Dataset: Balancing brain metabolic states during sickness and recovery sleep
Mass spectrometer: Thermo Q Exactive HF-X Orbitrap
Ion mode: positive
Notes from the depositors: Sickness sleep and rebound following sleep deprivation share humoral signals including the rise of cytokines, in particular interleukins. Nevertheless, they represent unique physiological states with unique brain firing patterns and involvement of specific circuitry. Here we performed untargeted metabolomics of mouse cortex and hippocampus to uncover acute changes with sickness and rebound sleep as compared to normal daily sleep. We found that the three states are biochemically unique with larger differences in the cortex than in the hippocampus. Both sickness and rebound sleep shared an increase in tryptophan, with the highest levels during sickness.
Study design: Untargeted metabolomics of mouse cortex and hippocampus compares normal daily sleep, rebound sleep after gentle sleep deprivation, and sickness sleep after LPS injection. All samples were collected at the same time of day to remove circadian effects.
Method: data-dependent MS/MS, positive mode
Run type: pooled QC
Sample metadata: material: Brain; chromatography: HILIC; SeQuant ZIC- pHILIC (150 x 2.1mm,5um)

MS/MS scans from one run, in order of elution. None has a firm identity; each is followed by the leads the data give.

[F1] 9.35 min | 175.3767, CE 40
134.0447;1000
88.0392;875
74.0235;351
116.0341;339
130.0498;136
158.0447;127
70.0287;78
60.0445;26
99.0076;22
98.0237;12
No formula scored well. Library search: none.

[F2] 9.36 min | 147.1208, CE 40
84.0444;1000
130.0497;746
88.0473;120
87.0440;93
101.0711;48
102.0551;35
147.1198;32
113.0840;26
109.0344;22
The ion is C7H16NO2+. What was isolated is the M+1 isotope of that ion. The spectrum may be mixed.

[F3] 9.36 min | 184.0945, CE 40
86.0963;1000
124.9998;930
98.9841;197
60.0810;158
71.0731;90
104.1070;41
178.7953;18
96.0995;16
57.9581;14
Small ions: 86.0963 C5H12N+, 60.0810 C3H10N+. No formula scored well. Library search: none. The spectrum may be mixed.

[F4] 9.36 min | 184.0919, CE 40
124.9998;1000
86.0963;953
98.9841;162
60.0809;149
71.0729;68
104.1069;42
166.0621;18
No formula scored well. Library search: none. The spectrum may be mixed.

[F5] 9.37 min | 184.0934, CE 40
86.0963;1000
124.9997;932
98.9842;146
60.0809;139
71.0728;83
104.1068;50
Small ions: 104.1068 C5H14NO+, 86.0963 C5H12N+, 60.0809 C3H10N+. No formula scored well. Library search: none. The spectrum may be mixed.

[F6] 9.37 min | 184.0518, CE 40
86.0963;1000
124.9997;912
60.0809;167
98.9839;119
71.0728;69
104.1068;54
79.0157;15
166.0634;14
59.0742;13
No formula scored well. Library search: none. The spectrum may be mixed.

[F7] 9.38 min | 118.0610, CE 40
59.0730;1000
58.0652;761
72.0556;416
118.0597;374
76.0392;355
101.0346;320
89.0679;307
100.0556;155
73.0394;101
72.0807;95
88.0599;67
Ion C3H8N3O2+, likely [M+H]+ of C3H7N3O2; structure open. The spectrum may be mixed.

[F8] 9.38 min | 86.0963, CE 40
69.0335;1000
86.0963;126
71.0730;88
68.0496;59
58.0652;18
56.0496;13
The ion is C5H12N+. May be an in-source fragment. The spectrum may be mixed.

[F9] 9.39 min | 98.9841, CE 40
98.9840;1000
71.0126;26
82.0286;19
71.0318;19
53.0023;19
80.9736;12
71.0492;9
The ion is H4O4P+. May be an in-source fragment.

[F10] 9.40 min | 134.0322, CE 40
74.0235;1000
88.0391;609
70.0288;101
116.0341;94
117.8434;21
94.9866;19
Best ion formula, uncertain: C4H5N3NaO+. This ion alone may not settle the call. Much of the strong signal is not assigned to this ion. The spectrum may be mixed.

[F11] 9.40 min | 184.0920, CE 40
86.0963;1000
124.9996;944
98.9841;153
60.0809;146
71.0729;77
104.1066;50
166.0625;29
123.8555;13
No formula scored well. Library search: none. The spectrum may be mixed.

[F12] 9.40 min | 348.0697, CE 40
136.0616;1000 = C5H6N5+ protonated adenine
348.0692;109 = C10H15N5O7P+ (precursor)
97.0284;77 = C5H5O2+
119.0350;13
Likely adenosine 5'-monophosphate, Nc1ncnc2c1ncn2C1OC(COP(=O)(O)O)C(O)C1O (C10H14N5O7P, [M+H]+).
Ranked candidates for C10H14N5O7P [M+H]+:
0.77 adenosine 5'-monophosphate, Nc1ncnc2c1ncn2C1OC(COP(=O)(O)O)C(O)C1O
0.04 2'-Adenylic acid, Nc1ncnc2c1ncn2C1OC(CO)C(O)C1OP(=O)(O)O
0.03 3'-AMP, Nc1ncnc2c1ncn2C1OC(CO)C(OP(=O)(O)O)C1O
0.16 other

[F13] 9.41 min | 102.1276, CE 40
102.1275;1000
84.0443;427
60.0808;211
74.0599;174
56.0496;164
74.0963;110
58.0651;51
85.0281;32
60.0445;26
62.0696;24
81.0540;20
Ion C6H16N+, likely [M+H]+ of C6H15N; structure open. The spectrum may be mixed.

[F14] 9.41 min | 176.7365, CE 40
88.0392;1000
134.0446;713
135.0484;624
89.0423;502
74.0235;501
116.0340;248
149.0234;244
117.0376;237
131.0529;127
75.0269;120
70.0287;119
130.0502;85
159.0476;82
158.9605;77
No formula scored well. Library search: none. The spectrum may be mixed.

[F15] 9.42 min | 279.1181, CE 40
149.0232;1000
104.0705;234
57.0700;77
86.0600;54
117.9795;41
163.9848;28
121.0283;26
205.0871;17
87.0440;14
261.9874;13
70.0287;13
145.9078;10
Small ions: 104.0705 C4H10NO2+, 86.0600 C4H8NO+, 57.0700 C4H9+. No formula scored well. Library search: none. The spectrum may be mixed.

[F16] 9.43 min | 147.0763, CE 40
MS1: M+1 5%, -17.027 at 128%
84.0442;1000 = C4H6NO+ (CH5NO2 lost)
130.0497;636 = C5H8NO3+ (NH3 lost)
101.0709;50 = C4H9N2O+ (CH2O2 lost)
147.0768;49 = C5H11N2O3+ (precursor)
102.0549;43 = C4H8NO2+ (CH3NO lost)
56.0497;21
88.0471;20
73.0525;19
Likely Glutamine, NC(=O)CCC(N)C(=O)O (C5H10N2O3, [M+H]+). Class: Carboxylic acids and derivatives.
Ranked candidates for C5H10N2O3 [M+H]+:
0.76 Glutamine, NC(=O)CCC(N)C(=O)O
0.24 other

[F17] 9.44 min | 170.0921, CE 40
124.0868;1000 = C6H10N3+ (CH2O2 lost)
170.0929;312 = C7H12N3O2+ (precursor)
109.0758;162 = C6H9N2+ (CH3NO2 lost)
83.0601;86 = C4H7N2+ (C3H5NO2 lost)
72.0805;42 = C4H10N+ (C3H2N2O2 lost)
96.0679;40
97.0755;37
125.1069;23
128.0170;18
68.0496;17
125.0709;16
113.1520;14
Likely 1-Methyl-L-histidine, Cn1cnc(CC(N)C(=O)O)c1 or a close isomer (C7H11N3O2, [M+H]+).
Ranked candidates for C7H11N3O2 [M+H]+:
0.39 1-Methyl-L-histidine, Cn1cnc(CC(N)C(=O)O)c1
0.04 3-methylhistidine, Cn1cncc1CC(N)C(=O)O
0.57 other

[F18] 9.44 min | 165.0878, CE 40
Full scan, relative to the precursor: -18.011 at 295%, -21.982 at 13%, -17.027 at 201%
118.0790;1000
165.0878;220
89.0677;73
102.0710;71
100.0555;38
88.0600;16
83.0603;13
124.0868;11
Best ion formula, uncertain: C8H14NaO2+. This ion alone may not settle the call. Much of the strong signal is not assigned to this ion.

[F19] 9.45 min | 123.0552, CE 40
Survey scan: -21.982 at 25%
123.0551;1000 = C6H7N2O+ (precursor)
80.0494;133 = C5H6N+ (HNCO lost)
81.0698;95
96.0443;43 = C5H6NO+ (HCN lost)
95.0855;23
67.0542;17 = C5H7+ (CN2O lost)
79.0540;15
106.0284;14 = C6H4NO+ (NH3 lost)
100.0243;11
78.0336;8 = C5H4N+ (CH3NO lost)
105.0739;8
57.0697;8
Tentatively Nicotinamide, NC(=O)c1cccnc1 (C6H6N2O, [M+H]+).
Ranked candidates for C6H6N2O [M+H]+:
0.62 Nicotinamide, NC(=O)c1cccnc1
0.38 other

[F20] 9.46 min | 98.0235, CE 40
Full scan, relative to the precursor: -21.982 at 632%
98.0235;1000 = C4H4NO2+ (precursor)
70.0286;767 = C3H4NO+ (CO lost)
53.0023;85 = C3HO+ (CH3NO lost)
70.0650;50
80.0496;20
Ion C4H4NO2+, likely [M+H]+ of C4H3NO2; structure open.
Ranked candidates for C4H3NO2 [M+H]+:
0.39 Maleimide, O=C1C=CC(=O)N1
0.09 5-iminofuran-2-one, N=C1C=CC(=O)O1
0.07 3-iminocyclobutane-1,2-dione, N=C1CC(=O)C1=O
0.06 1H-pyrrole-2,3-dione, O=C1C=CNC1=O
0.03 3-iminofuran-2-one, N=C1C=COC1=O
0.36 other

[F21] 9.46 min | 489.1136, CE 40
184.0731;1000 = C5H15NO4P+
264.0393;409
360.0604;203 = C10H20NO9P2+
378.0695;131
86.0963;111 = C5H12N+
489.1127;105 = C14H27N4O11P2+ (precursor)
124.9998;61 = C2H6O4P+
112.0502;32
104.1065;27
280.0937;22
166.0612;20
328.2544;20
233.2932;19
226.0812;18
Best ion formula, uncertain: C14H27N4O11P2+. This spectrum alone may not be enough to confirm it.

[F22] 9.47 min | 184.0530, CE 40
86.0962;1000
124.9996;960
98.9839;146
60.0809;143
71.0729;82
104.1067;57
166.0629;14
No formula scored well. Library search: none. The spectrum may be mixed.

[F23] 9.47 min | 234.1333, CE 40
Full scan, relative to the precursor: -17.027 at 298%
217.1066;1000 = C10H17O5+ (NH3 lost)
144.9927;442
173.0804;388 = C8H13O4+ (C2H7NO lost)
155.0701;353 = C8H11O3+ (C2H9NO2 lost)
111.0438;219 = C6H7O2+
83.0489;118 = C5H7O+
112.0733;97
178.1222;68
129.0544;56 = C6H9O3+
101.0596;56 = C5H9O2+
89.0595;54 = C4H9O2+
76.0216;50
232.1371;49
57.0701;45 = C4H9+
Likely Lactone G (AA-DEG), O=C1CCCCC(=O)OCCOCCO1 or a close isomer (C10H16O5, [M+NH4]+).
Ranked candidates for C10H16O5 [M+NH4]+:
0.41 Lactone G (AA-DEG), O=C1CCCCC(=O)OCCOCCO1
0.59 other

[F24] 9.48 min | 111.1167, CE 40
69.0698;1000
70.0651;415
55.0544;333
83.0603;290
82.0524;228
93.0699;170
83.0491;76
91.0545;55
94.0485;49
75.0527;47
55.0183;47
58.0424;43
Neutral losses: C3H6 to 69.0698, C4H8 to 55.0544. Small ions: 69.0698 C5H9+, 55.0544 C4H7+. No formula scored well. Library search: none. The spectrum may be mixed.

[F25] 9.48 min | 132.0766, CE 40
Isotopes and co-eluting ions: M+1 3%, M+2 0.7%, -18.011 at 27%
90.0548;1000 = C3H8NO2+ (CH2N2 lost)
132.0766;752 = C4H10N3O2+ (precursor)
87.0550;32
114.0661;31
114.0911;25
70.0650;20
86.0711;16
115.0498;16
Likely Creatine, CN(CC(=O)O)C(=N)N (C4H9N3O2, [M+H]+).
Ranked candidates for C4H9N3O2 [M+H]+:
0.85 Creatine, CN(CC(=O)O)C(=N)N
0.15 other

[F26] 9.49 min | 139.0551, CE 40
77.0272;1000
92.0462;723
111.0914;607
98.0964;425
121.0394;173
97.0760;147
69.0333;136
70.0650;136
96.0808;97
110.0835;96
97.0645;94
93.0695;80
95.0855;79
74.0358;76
No formula scored well. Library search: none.

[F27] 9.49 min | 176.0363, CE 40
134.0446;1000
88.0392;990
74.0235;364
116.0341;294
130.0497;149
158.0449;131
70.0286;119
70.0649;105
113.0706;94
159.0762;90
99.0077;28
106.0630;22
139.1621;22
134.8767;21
Small ions: 130.0497 C5H8NO3+, 116.0341 C4H6NO3+, 113.0706 C5H9N2O+, 88.0392 C3H6NO2+, 74.0235 C2H4NO2+, 70.0649 C4H8N+, 70.0286 C3H4NO+. No formula scored well. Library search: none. The spectrum may be mixed.

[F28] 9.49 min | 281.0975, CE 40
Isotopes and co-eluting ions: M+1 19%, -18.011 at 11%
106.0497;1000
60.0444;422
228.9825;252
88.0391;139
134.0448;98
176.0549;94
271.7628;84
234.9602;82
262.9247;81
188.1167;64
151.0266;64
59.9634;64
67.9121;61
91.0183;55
Formula candidates: C9H17N2O8+ (score 0.73, explains 60%). If right, neutral C9H16N2O8, [M+H]+. If C9H17N2O8+: fragments: 176.0549 C6H10NO5+, 134.0448 C4H8NO4+, 106.0497 C3H8NO3+, 88.0391 C3H6NO2+, 60.0444 C2H6NO+. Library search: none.

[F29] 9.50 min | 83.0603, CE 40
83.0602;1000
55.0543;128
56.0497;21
Ion C4H7N2+, likely [M+H]+ of C4H6N2; structure open.
